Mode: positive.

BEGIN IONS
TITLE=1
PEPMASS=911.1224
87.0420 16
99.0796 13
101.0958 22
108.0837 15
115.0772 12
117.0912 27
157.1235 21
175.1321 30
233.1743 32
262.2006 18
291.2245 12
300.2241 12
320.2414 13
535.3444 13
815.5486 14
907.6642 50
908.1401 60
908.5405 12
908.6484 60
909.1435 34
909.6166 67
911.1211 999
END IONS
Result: Small ions: 117.0912 C6H13O2+, 101.0958 C6H13O+. Formula: undetermined. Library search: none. Eluted at 8.5 min.

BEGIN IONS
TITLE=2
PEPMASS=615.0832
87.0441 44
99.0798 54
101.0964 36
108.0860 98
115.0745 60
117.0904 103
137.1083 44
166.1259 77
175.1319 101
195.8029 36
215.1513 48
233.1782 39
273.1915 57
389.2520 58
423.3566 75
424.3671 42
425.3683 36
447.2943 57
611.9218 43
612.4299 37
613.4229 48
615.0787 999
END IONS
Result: Small ions: 101.0964 C6H13O+, 87.0441 C4H7O2+. Formula: undetermined. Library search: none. Eluted at 8.5 min.

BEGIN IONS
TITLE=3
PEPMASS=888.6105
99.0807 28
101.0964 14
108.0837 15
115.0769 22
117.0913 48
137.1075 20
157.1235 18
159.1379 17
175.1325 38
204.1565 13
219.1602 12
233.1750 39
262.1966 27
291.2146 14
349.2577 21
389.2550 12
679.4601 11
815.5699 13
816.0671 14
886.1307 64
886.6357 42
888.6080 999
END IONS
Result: Small ions: 159.1379 C9H19O2+, 137.1075 C8H13N2+, 117.0913 C6H13O2+, 101.0964 C6H13O+, 99.0807 C6H11O+. Formula: undetermined. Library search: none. Eluted at 8.5 min.

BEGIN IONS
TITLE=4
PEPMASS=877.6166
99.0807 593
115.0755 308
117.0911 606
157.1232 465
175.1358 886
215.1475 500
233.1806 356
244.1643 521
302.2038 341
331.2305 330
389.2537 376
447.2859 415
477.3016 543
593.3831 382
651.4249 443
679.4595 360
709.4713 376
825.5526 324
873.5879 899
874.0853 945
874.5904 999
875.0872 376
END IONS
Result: Small ions: 117.0911 C6H13O2+, 115.0755 C6H11O2+, 99.0807 C6H11O+. Formula: undetermined. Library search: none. Eluted at 8.5 min.

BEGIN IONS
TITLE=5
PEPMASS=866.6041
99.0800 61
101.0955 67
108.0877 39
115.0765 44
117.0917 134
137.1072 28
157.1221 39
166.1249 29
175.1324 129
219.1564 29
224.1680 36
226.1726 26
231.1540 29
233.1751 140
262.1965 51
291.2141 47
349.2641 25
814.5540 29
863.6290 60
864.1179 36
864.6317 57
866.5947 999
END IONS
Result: Small ions: 157.1221 C9H17O2+, 137.1072 C8H13N2+. Formula: undetermined. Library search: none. Eluted at 8.5 min.

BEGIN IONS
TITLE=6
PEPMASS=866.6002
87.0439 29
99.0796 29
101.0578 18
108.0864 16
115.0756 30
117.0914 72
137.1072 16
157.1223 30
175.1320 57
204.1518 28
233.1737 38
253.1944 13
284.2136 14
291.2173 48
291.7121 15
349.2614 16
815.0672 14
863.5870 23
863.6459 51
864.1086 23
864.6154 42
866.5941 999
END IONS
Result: Small ions: 157.1223 C9H17O2+, 137.1072 C8H13N2+, 117.0914 C6H13O2+, 115.0756 C6H11O2+, 87.0439 C4H7O2+. Formula: undetermined. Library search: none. Eluted at 8.5 min.

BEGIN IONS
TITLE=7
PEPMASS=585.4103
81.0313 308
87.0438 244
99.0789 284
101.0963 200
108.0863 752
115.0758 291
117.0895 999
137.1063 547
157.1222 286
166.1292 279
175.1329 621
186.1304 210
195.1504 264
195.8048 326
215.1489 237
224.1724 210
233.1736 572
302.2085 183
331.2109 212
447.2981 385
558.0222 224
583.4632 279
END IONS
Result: Small ions: 157.1222 C9H17O2+, 115.0758 C6H11O2+, 101.0963 C6H13O+, 87.0438 C4H7O2+. Formula: undetermined. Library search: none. Eluted at 8.5 min.

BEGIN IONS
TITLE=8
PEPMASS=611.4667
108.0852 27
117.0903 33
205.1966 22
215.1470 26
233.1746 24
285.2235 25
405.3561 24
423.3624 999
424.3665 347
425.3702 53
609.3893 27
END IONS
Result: C39H63O5+; most likely C39H62O5 as [M+H]+. No structure assigned. This scan alone may not settle the call. (p = 0.81). Eluted at 8.5 min.
Peak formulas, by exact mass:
  423.3624: C30H47O+

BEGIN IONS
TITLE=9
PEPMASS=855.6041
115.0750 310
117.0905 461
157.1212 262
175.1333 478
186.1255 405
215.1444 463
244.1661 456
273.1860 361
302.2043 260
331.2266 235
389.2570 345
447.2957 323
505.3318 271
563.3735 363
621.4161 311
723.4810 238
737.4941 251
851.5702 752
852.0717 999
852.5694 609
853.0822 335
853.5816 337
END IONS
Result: Small ions: 115.0750 C6H11O2+. Formula: undetermined. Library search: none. Eluted at 8.5 min.

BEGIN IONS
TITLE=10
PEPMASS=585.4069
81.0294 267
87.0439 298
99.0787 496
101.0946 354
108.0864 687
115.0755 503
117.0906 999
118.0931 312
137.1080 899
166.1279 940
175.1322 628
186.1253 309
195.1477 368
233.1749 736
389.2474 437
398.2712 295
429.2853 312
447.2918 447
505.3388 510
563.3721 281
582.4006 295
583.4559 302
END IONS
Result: Small ions: 115.0755 C6H11O2+, 87.0439 C4H7O2+. Formula: undetermined. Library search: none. Eluted at 8.5 min.

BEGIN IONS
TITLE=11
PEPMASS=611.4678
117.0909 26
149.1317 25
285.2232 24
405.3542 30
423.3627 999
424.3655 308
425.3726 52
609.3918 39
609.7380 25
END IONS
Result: Ion formula probably C39H63O5+. This scan alone may not settle the call. (p = 0.82). Eluted at 8.5 min.
Peak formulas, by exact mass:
  423.3627: C30H47O+

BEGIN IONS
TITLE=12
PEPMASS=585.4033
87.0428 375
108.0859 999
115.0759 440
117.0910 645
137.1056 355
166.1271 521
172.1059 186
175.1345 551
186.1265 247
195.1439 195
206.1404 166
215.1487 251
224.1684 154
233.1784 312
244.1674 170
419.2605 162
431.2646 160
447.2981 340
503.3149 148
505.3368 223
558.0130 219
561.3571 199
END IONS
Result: Small ions: 117.0910 C6H13O2+, 115.0759 C6H11O2+. Formula: undetermined. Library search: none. Eluted at 8.5 min.

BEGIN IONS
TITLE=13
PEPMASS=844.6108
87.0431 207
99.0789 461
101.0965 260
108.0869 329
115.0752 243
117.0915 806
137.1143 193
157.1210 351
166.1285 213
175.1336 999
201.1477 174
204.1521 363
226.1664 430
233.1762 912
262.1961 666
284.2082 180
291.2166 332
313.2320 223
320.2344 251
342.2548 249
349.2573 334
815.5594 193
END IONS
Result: Small ions: 117.0915 C6H13O2+, 115.0752 C6H11O2+, 101.0965 C6H13O+. Formula: undetermined. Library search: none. Eluted at 8.6 min.

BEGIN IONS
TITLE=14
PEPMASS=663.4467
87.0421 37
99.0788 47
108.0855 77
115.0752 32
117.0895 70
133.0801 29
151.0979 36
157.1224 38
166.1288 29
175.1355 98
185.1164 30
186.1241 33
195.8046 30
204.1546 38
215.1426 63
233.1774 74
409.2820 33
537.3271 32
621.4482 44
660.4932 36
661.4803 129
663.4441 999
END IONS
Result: Small ions: 157.1224 C9H17O2+, 115.0752 C6H11O2+. Formula: undetermined. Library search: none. Eluted at 8.6 min.

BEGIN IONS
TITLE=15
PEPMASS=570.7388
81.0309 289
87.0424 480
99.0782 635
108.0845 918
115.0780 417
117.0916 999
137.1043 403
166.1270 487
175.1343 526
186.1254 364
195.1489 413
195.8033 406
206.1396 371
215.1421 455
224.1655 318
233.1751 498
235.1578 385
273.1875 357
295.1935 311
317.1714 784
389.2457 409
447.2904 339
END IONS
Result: Small ions: 117.0916 C6H13O2+. Formula: undetermined. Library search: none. Eluted at 8.6 min.

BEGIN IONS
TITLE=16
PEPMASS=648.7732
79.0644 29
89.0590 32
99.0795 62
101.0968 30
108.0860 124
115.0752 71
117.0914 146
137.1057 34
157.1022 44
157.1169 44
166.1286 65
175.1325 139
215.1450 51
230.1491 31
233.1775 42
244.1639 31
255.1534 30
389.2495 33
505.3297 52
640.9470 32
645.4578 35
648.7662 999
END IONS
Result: Small ions: 117.0914 C6H13O2+, 115.0752 C6H11O2+, 89.0590 C4H9O2+. Formula: undetermined. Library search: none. Eluted at 8.6 min.

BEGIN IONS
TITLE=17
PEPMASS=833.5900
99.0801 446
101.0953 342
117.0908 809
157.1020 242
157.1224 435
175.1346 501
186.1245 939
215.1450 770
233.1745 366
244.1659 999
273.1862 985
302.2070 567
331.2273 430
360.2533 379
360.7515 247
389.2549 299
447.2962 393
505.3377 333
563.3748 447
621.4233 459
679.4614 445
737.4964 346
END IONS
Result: Small ions: 157.1224 C9H17O2+, 117.0908 C6H13O2+. Formula: undetermined. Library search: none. Eluted at 8.6 min.

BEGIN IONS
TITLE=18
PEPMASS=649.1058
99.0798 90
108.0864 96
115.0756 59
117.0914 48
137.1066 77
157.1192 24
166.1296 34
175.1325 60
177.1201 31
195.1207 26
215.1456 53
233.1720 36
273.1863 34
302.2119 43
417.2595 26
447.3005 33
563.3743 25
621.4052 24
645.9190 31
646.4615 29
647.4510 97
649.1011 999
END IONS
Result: Small ions: 137.1066 C8H13N2+, 117.0914 C6H13O2+, 115.0756 C6H11O2+. Formula: undetermined. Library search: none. Eluted at 8.6 min.

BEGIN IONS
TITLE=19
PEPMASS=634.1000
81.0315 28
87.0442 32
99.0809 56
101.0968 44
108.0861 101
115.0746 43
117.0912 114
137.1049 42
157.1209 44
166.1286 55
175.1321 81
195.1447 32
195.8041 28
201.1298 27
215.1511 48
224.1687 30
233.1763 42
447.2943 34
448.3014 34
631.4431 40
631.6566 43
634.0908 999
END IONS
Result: Small ions: 117.0912 C6H13O2+, 99.0809 C6H11O+, 87.0442 C4H7O2+. Formula: undetermined. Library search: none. Eluted at 8.6 min.

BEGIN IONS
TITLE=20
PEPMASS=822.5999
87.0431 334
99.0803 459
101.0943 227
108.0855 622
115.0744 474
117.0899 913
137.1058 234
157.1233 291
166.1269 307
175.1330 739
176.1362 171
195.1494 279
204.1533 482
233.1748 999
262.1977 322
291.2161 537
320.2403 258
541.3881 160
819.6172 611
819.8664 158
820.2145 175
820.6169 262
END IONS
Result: Ion formula probably C47H85NO8P+. Eluted at 8.6 min.
Peak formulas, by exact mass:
  291.2161: C15H31O5+
  233.1748: C12H25O4+
  175.1330: C9H19O3+
  117.0899: C6H13O2+
  115.0744: C6H11O2+
  99.0803: C6H11O+
  87.0431: C4H7O2+

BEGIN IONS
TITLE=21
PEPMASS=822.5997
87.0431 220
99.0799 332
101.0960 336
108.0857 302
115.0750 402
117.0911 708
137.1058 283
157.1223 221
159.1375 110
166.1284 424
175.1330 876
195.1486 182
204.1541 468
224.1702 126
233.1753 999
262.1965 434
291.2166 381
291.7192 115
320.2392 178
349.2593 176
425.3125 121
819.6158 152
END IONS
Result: Ion formula probably C47H85NO8P+. Eluted at 8.6 min.
Peak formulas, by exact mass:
  425.3125: C24H43NO5+•
  291.2166: C15H31O5+
  233.1753: C12H25O4+
  175.1330: C9H19O3+
  159.1375: C9H19O2+
  157.1223: C9H17O2+
  117.0911: C6H13O2+
  115.0750: C6H11O2+
  101.0960: C6H13O+
  99.0799: C6H11O+
  87.0431: C4H7O2+

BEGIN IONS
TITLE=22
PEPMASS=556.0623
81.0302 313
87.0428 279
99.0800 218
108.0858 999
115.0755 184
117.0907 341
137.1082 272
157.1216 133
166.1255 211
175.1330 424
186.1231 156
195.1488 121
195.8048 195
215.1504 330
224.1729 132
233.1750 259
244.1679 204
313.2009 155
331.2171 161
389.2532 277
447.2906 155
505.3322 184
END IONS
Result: Small ions: 117.0907 C6H13O2+, 115.0755 C6H11O2+. Formula: undetermined. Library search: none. Eluted at 8.7 min.
